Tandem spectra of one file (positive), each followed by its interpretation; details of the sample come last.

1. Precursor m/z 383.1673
55.019   3
121.029   13 <C7H5O2+>
221.115   100 <C11H18NaO3+>
222.118   5
299.055   21
311.055   5
313.070   7
323.054   6
337.070   14
341.066   4
365.066   16
383.167   48 <C17H28NaO8+ (precursor)>
-> Best ion formula, uncertain: C17H28NaO8+. Collision energy 27.5.

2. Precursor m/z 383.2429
67.055   34 <C5H7+>
69.034   33 <C4H5O+>
79.055   35 <C6H7+>
81.071   100 <C6H9+>
85.029   31 <C4H5O2+>
91.055   32 <C7H7+>
93.070   48 <C7H9+>
95.086   65 <C7H11+>
97.065   38 <C6H9O+>
105.070   65 <C8H9+>
107.086   44 <C8H11+>
109.102   47 <C8H13+>
119.086   61 <C9H11+>
121.101   36 <C9H13+>
123.117   31 <C9H15+>
133.101   41 <C10H13+>
135.117   31 <C10H15+>
145.101   30 <C11H13+>
147.117   45 <C11H15+>
159.117   34 <C12H15+>
203.180   39 <C15H23+>
383.245   36 <C21H35O6+ (precursor)>
-> C21H35O6+; most likely C21H34O6 as [M+H]+. No structure assigned. Likely class: Prenol lipids. Collision energy 27.5.

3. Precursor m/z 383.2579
67.055   30 <C5H7+>
79.055   30 <C6H7+>
81.071   40 <C6H9+>
91.055   45 <C7H7+>
93.070   100 <C7H9+>
95.086   41 <C7H11+>
105.070   83 <C8H9+>
107.086   49 <C8H11+>
109.065   28 <C7H9O+>
119.086   64 <C9H11+>
121.101   55 <C9H13+>
123.081   29 <C8H11O+>
131.086   30 <C10H11+>
133.101   38 <C10H13+>
145.101   43 <C11H13+>
147.081   27 <C10H11O+>
151.075   43 <C9H11O2+>
157.101   40 <C12H13+>
165.091   48 <C10H13O2+>
203.143   32 <C14H19O+>
221.153   79 <C14H21O2+>
383.256   42 <C25H35O3+ (precursor)>
-> C25H35O3+; most likely C25H34O3 as [M+H]+. No structure assigned. Likely class: Prenol lipids. Collision energy 27.5.
Possible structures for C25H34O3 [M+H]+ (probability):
5,6-epoxy-3-hydroxy-5,6-dihydro-12'-apo-beta-caroten-12'-al, CC(C=O)=CC=CC=C(C)C=CC=C(C)C=CC12OC1(C)CC(O)CC2(C)C 0.25
CC(C=O)=CC=CC=C(C)C=CC=C(C)C=C=C1C(C)(C)CC(O)CC1(C)O 0.04
CC(C=CC=C(C)C=CC1=C(C)C(=O)C(O)CC1(C)C)=CC=CC=C(C)CO (in silico) 0.03
something else 0.68

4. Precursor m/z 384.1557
236.083   7 <C14H10N3O+>
247.076   7 <C17H11O2+>
251.107   10 <C17H15O2+>
264.078   12 <C15H10N3O2+>
265.086   6 <C17H13O3+>
277.084   6 <C16H11N3O2+•>
278.093   6 <C16H12N3O2+>
279.101   29 <C18H15O3+>
291.101   6 <C19H15O3+ (loss of CH7N3O2)>
305.080   7 <C17H11N3O3+•>
307.096   10
309.112   12 <C19H17O4+ (loss of CH5N3O)>
321.112   8
323.091   6 <C19H15O5+ (loss of CH7N3)>
337.107   25
338.114   13 <C18H16N3O4+ (loss of C2H6O)>
339.123   12
352.127   9
353.136   16
354.132   34
369.133   46 <C19H19N3O5+•>
384.156   100 <C20H22N3O5+ (precursor)>
-> Best ion formula, uncertain: C20H22N3O5+. Collision energy 27.5.

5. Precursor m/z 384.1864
57.071   69 <C4H9+>
67.055   3
69.034   5 <C4H5O+>
70.066   7
81.071   9 <C6H9+>
85.029   10 <C4H5O2+>
85.066   55 <C5H9O+>
91.055   3
99.081   3
109.065   5 <C7H9O+>
123.117   3
127.038   3
127.076   5 <C7H11O2+>
141.091   19 <C8H13O2+>
145.086   46 <C7H13O3+>
159.102   100 <C8H15O3+>
160.105   4
167.071   5 <C9H11O3+>
205.107   23 <C9H17O5+>
205.123   3
223.094   10
343.118   3
-> Best ion formula, uncertain: C15H30NO10+. Collision energy 27.5.

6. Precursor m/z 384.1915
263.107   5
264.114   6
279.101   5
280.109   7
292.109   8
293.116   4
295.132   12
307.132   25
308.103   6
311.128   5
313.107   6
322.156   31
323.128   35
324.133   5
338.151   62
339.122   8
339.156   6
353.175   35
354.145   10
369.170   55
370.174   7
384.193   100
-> Losses from the precursor: C2H6O to 338.151. Tentative formulas, best first: C21H26N3O4+ 0.78. The first would be C21H25N3O4 as [M+H]+. Assuming C21H26N3O4+: fragment formulas: 354.145 C19H20N3O4+, 338.151 C19H20N3O3+, 323.128 C20H19O4+, 322.156 C19H20N3O2+, 311.128 C19H19O4+, 280.109 C16H14N3O2+, 279.101 C18H15O3+, 264.114 C16H14N3O+, 263.107 C18H15O2+. Collision energy 27.5.

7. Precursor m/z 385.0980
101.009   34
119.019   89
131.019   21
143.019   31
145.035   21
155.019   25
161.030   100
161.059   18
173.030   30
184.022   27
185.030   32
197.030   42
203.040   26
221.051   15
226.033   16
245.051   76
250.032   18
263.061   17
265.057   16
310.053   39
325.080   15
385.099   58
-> Unassigned. Collision energy 27.5.

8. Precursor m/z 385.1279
165.070   4 <C13H9+>
207.080   4 <C15H11O+>
219.081   6 <C16H11O+>
223.075   4 <C15H11O2+>
235.075   8 <C16H11O2+>
236.082   4
247.075   4 <C17H11O2+>
249.091   4 <C17H13O2+>
251.070   7 <C16H11O3+>
253.085   4 <C16H13O3+>
263.070   4 <C17H11O3+>
264.078   4 <C17H12O3+•>
265.086   6 <C17H13O3+>
267.101   5 <C17H15O3+>
279.102   5 <C18H15O3+>
281.081   4 <C17H13O4+>
295.096   5
307.096   25 <C19H15O4+ (loss of C2H6O3)>
309.112   4
323.092   6 <C19H15O5+ (loss of C2H6O2)>
325.107   5 <C19H17O5+ (loss of C2H4O2)>
385.128   100 <C21H21O7+ (precursor)>
-> C21H21O7+; most likely C21H20O7 as [M+H]+. No structure assigned. Collision energy 27.5.
Possible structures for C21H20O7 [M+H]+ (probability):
COc1cc(-c2c3c(cc4c2OCO4)CC2COC(=O)C2C3)cc(OC)c1O 0.11
COc1cc2c(c(OC)c1O)-c1cc3c(cc1CC1COC(=O)C1C2)OCO3 0.11
something else 0.78

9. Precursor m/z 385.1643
239.070   12 <C15H11O3+>
253.086   13 <C16H13O3+>
255.065   12 <C15H11O4+>
263.107   15 <C18H15O2+>
265.086   15 <C17H13O3+>
281.081   14 <C17H13O4+>
285.076   14 <C16H13O5+>
295.133   23 <C19H19O3+ (loss of C3H6O3)>
297.075   15 <C17H13O5+ (loss of C5H12O)>
301.070   17 <C16H13O6+ (loss of C6H12)>
302.078   34 <C16H14O6+•>
311.092   26 <C18H15O5+ (loss of C4H10O)>
316.094   42 <C17H16O6+•>
317.101   12
323.128   26 <C20H19O4+ (loss of C2H6O2)>
327.158   16
329.102   16 <C18H17O6+ (loss of C4H8)>
343.118   23 <C19H19O6+ (loss of C3H6)>
353.138   42 <C21H21O5+ (loss of CH4O)>
354.145   25
355.154   100 <C21H23O5+ (loss of CH2O)>
385.164   83 <C22H25O6+ (precursor)>
-> [M+H-H2O]+ of C22H26O7; a weak lead is COc1c(O)cc2c(c1OC)-c1c(cc3c(c1OC)OCO3)CC(C)C(C)(O)C2 or something close to it. Likely class: Tannins. Collision energy 27.5.

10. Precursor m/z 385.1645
239.070   11 <C15H11O3+>
253.086   12 <C16H13O3+>
263.106   11 <C18H15O2+>
265.087   15 <C17H13O3+>
281.081   14 <C17H13O4+>
283.060   11 <C16H11O5+>
285.076   11 <C16H13O5+>
295.133   18 <C19H19O3+ (loss of C3H6O3)>
297.076   11 <C17H13O5+ (loss of C5H12O)>
301.071   13 <C16H13O6+ (loss of C6H12)>
302.078   30 <C16H14O6+•>
311.091   20 <C18H15O5+ (loss of C4H10O)>
316.094   36 <C17H16O6+•>
317.100   11
323.127   20 <C20H19O4+ (loss of C2H6O2)>
327.159   17 <C20H23O4+ (loss of C2H2O2)>
329.101   16 <C18H17O6+ (loss of C4H8)>
343.117   19 <C19H19O6+ (loss of C3H6)>
353.138   36 <C21H21O5+ (loss of CH4O)>
354.145   19
355.154   100 <C21H23O5+ (loss of CH2O)>
385.164   79 <C22H25O6+ (precursor)>
-> [M+H-H2O]+ of C22H26O7; a weak lead is COc1c(O)cc2c(c1OC)-c1c(cc3c(c1OC)OCO3)CC(C)C(C)(O)C2 or something close to it. Likely class: Tannins. Collision energy 27.5.

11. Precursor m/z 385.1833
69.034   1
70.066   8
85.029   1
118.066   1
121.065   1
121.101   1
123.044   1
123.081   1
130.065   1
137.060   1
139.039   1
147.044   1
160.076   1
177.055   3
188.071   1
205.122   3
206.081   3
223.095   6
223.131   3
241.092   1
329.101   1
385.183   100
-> Losses from the precursor: C6H10O5 to 223.131. Small ions: 139.039 C7H7O3+, 130.065 C9H8N+, 123.081 C8H11O+, 123.044 C7H7O2+, 121.101 C9H13+, 121.065 C8H9O+, 118.066 C8H8N+, 85.029 C4H5O2+. Collision energy 27.5.

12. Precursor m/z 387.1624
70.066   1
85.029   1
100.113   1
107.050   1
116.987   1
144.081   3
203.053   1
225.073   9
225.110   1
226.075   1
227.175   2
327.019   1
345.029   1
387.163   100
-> Losses from the precursor: C6H10O5 to 225.110. Small ions: 144.081 C10H10N+, 107.050 C7H7O+, 100.113 C6H14N+. Collision energy 27.5.

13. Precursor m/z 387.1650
71.050   14 <C4H7O+>
79.055   17 <C6H7+>
81.071   51 <C6H9+>
91.055   38 <C7H7+>
93.070   50 <C7H9+>
97.029   20 <C5H5O2+>
99.045   37 <C5H7O2+>
105.070   83 <C8H9+>
107.086   24 <C8H11+>
111.081   22 <C7H11O+>
119.086   12 <C9H11+>
133.101   98 <C10H13+>
137.060   29 <C8H9O2+>
139.039   100 <C7H7O3+>
143.086   14 <C11H11+>
151.112   12 <C10H15O+>
161.096   91 <C11H13O+>
163.112   19 <C11H15O+>
179.107   42 <C11H15O2+>
189.091   39 <C12H13O2+>
207.102   16 <C12H15O3+>
225.112   37 <C12H17O4+>
-> C18H27O9+; most likely C18H26O9 as [M+H]+. No structure assigned. Collision energy 27.5.

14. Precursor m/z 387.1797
265.085   8
267.064   7
280.108   7
281.080   7
281.116   11
284.068   9
285.076   16 <C16H13O5+>
293.116   8
295.132   9
299.091   12
308.104   7
309.112   15
314.114   11
323.127   13 <C20H19O4+ (loss of C2H8O2)>
325.143   7
327.087   7
340.130   14 <C20H20O5+•>
341.138   34 <C20H21O5+ (loss of C2H6O)>
355.154   64 <C21H23O5+ (loss of CH4O)>
356.161   100 <C21H24O5+•>
357.167   9
387.180   50 <C22H27O6+ (precursor)>
-> [M+H-H2O]+ of C22H28O7; a weak lead is COc1cc2c(c(O)c1OC)-c1c(cc(O)c(OC)c1OC)CC(C)C(C)(O)C2 or something close to it. Likely class: Tannins. Collision energy 27.5.
Possible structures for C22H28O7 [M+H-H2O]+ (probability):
COc1cc2c(c(O)c1OC)-c1c(cc(O)c(OC)c1OC)CC(C)C(C)(O)C2 0.10
something else 0.90

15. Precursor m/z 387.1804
184.052   9 <C12H8O2+•>
197.060   7 <C13H9O2+>
199.075   22 <C13H11O2+>
226.062   8 <C14H10O3+•>
227.070   52 <C14H11O3+>
228.076   7
241.086   10 <C15H13O3+>
255.065   17 <C15H11O4+>
257.081   13 <C15H13O4+>
259.096   8 <C15H15O4+>
271.061   10 <C15H11O5+>
285.076   22 <C16H13O5+>
286.083   21 <C16H14O5+•>
287.091   24 <C16H15O5+>
299.091   8 <C17H15O5+ (loss of C5H12O)>
317.102   19 <C17H17O6+ (loss of C5H10)>
325.143   28 <C20H21O4+ (loss of C2H6O2)>
355.154   34 <C21H23O5+ (loss of CH4O)>
356.161   13
357.169   14 <C21H25O5+ (loss of CH2O)>
372.156   8 <C21H24O6+•>
387.180   100 <C22H27O6+ (precursor)>
-> [M+H]+ of C22H26O6; a weak lead is (+)Gomisin-M2, COc1cc2c(c(OC)c1OC)-c1c(cc3c(c1O)OCO3)CC(C)C(C)C2 or something close to it. Likely class: Tannins. Collision energy 27.5.
Possible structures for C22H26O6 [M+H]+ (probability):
Gomisin L2, COc1c(O)cc2c(c1OC)-c1c(cc3c(c1OC)OCO3)CC(C)C(C)C2 0.18
(+)Gomisin-M2, COc1cc2c(c(OC)c1OC)-c1c(cc3c(c1O)OCO3)CC(C)C(C)C2 0.10
Schisanhenol B, COc1cc2c(c(O)c1OC)-c1c(cc3c(c1OC)OCO3)CC(C)C(C)C2 0.08
something else 0.64

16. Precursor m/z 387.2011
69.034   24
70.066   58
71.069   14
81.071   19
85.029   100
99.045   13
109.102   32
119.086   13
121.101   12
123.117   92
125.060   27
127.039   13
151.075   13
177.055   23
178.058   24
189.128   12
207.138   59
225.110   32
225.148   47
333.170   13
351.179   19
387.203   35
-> Losses from the precursor: 3 H2O to 333.170, C6H10O5 to 225.148, C6H12O6 to 207.138. Small ions: 127.039 C6H7O3+, 125.060 C7H9O2+, 123.117 C9H15+, 121.101 C9H13+, 119.086 C9H11+, 109.102 C8H13+, 99.045 C5H7O2+, 85.029 C4H5O2+. Collision energy 27.5.

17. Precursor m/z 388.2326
69.034   45 <C4H5O+>
85.029   20 <C4H5O2+>
91.055   100 <C7H7+>
93.070   13 <C7H9+>
95.086   11 <C7H11+>
105.070   15 <C8H9+>
107.086   15 <C8H11+>
109.101   9 <C8H13+>
121.101   13 <C9H13+>
125.097   13 <C8H13O+>
133.101   10 <C10H13+>
135.117   10 <C10H15+>
137.060   13 <C8H9O2+>
140.116   9
151.076   12 <C9H11O2+>
167.071   12 <C9H11O3+>
173.133   13 <C13H17+>
175.075   15 <C11H11O2+>
191.143   43 <C13H19O+>
208.142   12
209.154   63 <C13H21O2+>
286.084   9
-> Best ion formula, uncertain: C19H34NO7+. Collision energy 27.5.

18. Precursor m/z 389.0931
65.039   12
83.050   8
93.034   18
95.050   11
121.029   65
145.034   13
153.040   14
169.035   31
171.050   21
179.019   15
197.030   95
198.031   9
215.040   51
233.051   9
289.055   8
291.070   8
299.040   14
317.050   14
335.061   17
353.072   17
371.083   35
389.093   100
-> Losses from the precursor: H2O to 371.083, 2 H2O to 353.072, 3 H2O to 335.061. Small ions: 95.050 C6H7O+, 93.034 C6H5O+, 83.050 C5H7O+. Collision energy 27.5.

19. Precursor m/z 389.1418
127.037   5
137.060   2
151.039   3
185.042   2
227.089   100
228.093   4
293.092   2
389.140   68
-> Losses from the precursor: C6H10O5 to 227.089. Tentative formulas, best first: C15H26NaO10+ 0.79. The first would be C15H26O10 as [M+Na]+. Assuming C15H26NaO10+: peaks explained: 227.089 C9H16NaO5+, 127.037 C4H8NaO3+. Collision energy 27.5.

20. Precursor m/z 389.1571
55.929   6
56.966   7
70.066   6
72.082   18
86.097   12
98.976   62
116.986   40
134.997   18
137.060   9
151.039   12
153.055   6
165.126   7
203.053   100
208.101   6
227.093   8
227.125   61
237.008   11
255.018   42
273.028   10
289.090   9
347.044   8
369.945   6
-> Small ions: 153.055 C8H9O3+, 151.039 C8H7O3+. Collision energy 27.5.

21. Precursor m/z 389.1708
69.054   3
93.070   2
110.097   2
116.050   7 <C8H6N+>
120.081   2
123.044   5 <C7H7O2+>
137.060   2
138.091   2
144.044   18 <C9H6NO+>
151.039   3
162.055   5 <C9H8NO2+>
166.087   3
167.070   2
172.039   64 <C10H6NO2+>
173.043   2
204.066   100 <C11H10NO3+>
205.069   5
357.144   15 <C19H21N2O5+ (loss of CH4O)>
-> C20H25N2O6+; most likely C20H24N2O6 as [M+H]+. No structure assigned. Collision energy 27.5.

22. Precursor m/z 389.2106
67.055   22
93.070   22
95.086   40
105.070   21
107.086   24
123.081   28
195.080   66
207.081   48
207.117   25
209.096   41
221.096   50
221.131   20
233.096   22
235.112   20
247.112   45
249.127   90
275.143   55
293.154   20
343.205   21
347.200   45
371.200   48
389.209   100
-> Losses from the precursor: H2O to 371.200, C2H2O to 347.200, CH2O2 to 343.205. Tentative formulas, best first: C26H29O3+ 0.56; C18H33N2O5S+ 0.44. Assuming C26H29O3+: fragment formulas: 371.200 C26H27O2+, 347.200 C24H27O2+, 343.205 C25H27O+, 293.154 C20H21O2+, 275.143 C20H19O+, 249.127 C18H17O+, 247.112 C18H15O+, 235.112 C17H15O+, 233.096 C17H13O+, 221.096 C16H13O+, 209.096 C15H13O+, 207.117 C16H15+, 207.081 C15H11O+, 195.080 C14H11O+, 123.081 C8H11O+, 107.086 C8H11+, 105.070 C8H9+, 95.086 C7H11+, 93.070 C7H9+, 67.055 C5H7+. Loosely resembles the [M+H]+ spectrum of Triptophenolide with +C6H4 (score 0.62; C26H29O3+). Collision energy 27.5.

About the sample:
Organism listed for the study: Schisandra chinensis
MS platform: Q Exactive
Project: Reference metabolome of Schisandra chinensis, several tissues, redundant spectra removed
